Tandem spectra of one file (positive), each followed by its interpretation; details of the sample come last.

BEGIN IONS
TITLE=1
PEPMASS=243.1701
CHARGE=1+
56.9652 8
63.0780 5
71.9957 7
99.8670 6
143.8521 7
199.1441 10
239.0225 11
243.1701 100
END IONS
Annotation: Best ion formula, uncertain: C12H23N2O3+. This scan alone may not settle the call. It comes off at 2.6 min.

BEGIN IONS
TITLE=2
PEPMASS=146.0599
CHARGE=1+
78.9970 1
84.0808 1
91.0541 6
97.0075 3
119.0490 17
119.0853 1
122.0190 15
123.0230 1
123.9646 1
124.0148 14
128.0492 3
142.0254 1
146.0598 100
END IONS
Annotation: Composition C9H8NO+; not identified further. It comes off at 2.6 min.

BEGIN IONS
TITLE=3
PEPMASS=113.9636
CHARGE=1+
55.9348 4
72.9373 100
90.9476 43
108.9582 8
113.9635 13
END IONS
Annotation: Probably not a sample metabolite as such: iron adduct ion, FeC2H4NO+. It comes off at 2.6 min.

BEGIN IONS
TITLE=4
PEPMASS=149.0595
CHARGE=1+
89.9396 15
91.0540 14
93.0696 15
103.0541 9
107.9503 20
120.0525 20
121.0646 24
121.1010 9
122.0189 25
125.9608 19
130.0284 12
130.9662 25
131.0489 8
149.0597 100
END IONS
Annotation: Composition C9H9O2+; not identified further. It comes off at 2.6 min.

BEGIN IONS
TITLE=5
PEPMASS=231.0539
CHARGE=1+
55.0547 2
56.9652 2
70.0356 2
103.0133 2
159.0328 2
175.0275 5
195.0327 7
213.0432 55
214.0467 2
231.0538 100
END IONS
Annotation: Reads as metal adduct ion. It comes off at 2.7 min.

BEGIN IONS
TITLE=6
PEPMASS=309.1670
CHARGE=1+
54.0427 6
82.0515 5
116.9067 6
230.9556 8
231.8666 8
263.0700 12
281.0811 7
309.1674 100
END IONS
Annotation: Composition C15H26NaO5+; not identified further. Another ion of the same compound would help confirm this. It comes off at 2.7 min.

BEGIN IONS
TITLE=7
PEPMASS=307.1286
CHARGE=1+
168.0660 2 C8H10NO3+
178.0863 8 C10H12NO2+
202.0853 2 C12H12NO2+
229.0974 2 C13H13N2O2+ loss of C2H6O3
230.0809 3 C13H12NO3+ loss of C2H7NO2
244.0965 2 C14H14NO3+ loss of CH5NO2
247.1075 13 C13H15N2O3+ loss of C2H4O2
261.1224 1 C14H17N2O3+ loss of CH2O2
262.1061 3 C14H16NO4+ loss of CH3NO
265.1176 15 C13H17N2O4+ loss of C2H2O
265.1414 5
266.1456 2
289.1180 14 C15H17N2O4+ loss of H2O
307.1281 100 precursor
END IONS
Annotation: Likely formula C15H18N2O5 ([M+H]+, ion C15H19N2O5+). It comes off at 2.7 min.

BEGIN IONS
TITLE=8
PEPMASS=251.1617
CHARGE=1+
62.9480 3
193.0838 19 C9H14NaO3+ loss of C4H10
233.1159 6
251.1618 100 precursor
END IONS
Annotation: Best ion formula, uncertain: C13H24NaO3+. This scan alone may not settle the call. It comes off at 2.7 min.
Ranked candidates for C13H24O3 [M+Na]+: menthyl lactate, CC1CCC(C(C)C)C(OC(=O)C(C)O)C1: 26% | other: 74%

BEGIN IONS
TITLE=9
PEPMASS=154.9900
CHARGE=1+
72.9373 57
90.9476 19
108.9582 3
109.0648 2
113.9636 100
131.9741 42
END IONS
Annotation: Reads as inorganic or metal-containing ion. It comes off at 2.7 min.

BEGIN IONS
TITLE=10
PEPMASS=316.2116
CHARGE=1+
84.0808 27 C5H10N+
101.0596 6 C5H9O2+
112.0755 35 C6H10NO+
130.0861 100 C6H12NO2+
131.0896 3
316.2113 17 precursor
END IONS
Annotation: Likely formula C16H29NO5 ([M+H]+, ion C16H30NO5+). It comes off at 2.8 min.

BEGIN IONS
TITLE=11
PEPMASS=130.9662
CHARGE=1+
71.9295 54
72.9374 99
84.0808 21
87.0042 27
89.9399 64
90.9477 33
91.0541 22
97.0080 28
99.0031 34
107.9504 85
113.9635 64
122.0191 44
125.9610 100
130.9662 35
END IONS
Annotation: Probably not a sample metabolite as such: iron adduct ion, FeC2H5NO2+. It comes off at 2.8 min.

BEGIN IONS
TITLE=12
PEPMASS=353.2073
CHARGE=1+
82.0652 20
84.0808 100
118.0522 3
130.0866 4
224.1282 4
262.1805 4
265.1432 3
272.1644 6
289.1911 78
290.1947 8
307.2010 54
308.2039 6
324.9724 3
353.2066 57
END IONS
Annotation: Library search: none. Tentative formulas, best first: C18H29N2O5+ (score 0.71, explains 79%). If right, neutral C18H28N2O5, [M+H]+. Assuming C18H29N2O5+: main product ions: 307.2010 C17H27N2O3+, 289.1911 C17H25N2O2+, 272.1644 C17H22NO2+, 262.1805 C16H24NO2+, 224.1282 C12H18NO3+, 84.0808 C5H10N+, 82.0652 C5H8N+. Neutral losses: CH2O2 to 307.2010, CH2O2 + H2O to 289.1911. It comes off at 2.9 min.

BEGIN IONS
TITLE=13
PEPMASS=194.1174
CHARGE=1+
56.9651 4
58.0655 16 C3H8N+
81.0700 5 C6H9+
84.9598 5
107.0853 6 C8H11+ loss of C3H5NO2
119.0854 4 C9H11+ loss of C2H5NO2
133.1010 5 C10H13+ loss of CH3NO2
135.0439 53 C8H7O2+ loss of C3H9N
135.0805 4 C9H11O+ loss of C2H5NO
135.1165 7 C10H15+ loss of CHNO2
137.0960 5 C9H13O+ loss of C2H3NO
145.0285 12
177.0545 23
194.1174 100 precursor
END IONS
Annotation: Best ion formula, uncertain: C11H16NO2+. It comes off at 2.9 min.
Ranked candidates for C11H16NO2 [M]+: (4-carboxyphenyl)methyl-trimethylazanium, C[N+](C)(C)Cc1ccc(C(=O)O)cc1: 16% | other: 84%

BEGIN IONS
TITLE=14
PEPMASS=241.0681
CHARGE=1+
91.0544 6 C7H7+
121.1008 7
126.1033 5
127.1113 4
137.0963 6
159.0649 33 C7H11O4+ loss of C2H3NaO2
159.1174 5
163.1117 4
177.1272 16
181.0470 100 C7H10NaO4+ loss of C2H4O2
195.0991 10
195.1379 8
223.1324 20
241.0678 80 precursor
END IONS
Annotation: Likely triacetin, CC(=O)OCC(COC(C)=O)OC(C)=O (C9H14O6, [M+Na]+). Class: Glycerolipids. It comes off at 2.9 min.
Ranked candidates for C9H14O6 [M+Na]+: triacetin, CC(=O)OCC(COC(C)=O)OC(C)=O: 82% | other: 18%

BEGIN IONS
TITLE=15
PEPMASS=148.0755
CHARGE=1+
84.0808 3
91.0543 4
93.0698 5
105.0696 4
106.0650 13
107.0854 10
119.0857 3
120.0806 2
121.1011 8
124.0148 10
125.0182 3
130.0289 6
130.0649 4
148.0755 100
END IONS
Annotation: Composition C9H10NO+; not identified further. It comes off at 2.9 min.

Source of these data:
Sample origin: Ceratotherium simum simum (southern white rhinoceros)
Mass spectrometer: Q Exactive
Sample metadata: latitude and longitude as deposited: 32.88 N, 117.23 W; extract: methanol-water (1:1); material: feces; setting: zoo; method: C18 reverse phase, positive ESI, Q Exactive; health: healthy; sex: female
Study: SD Zoo - Rhino fecal samples 2019
Repository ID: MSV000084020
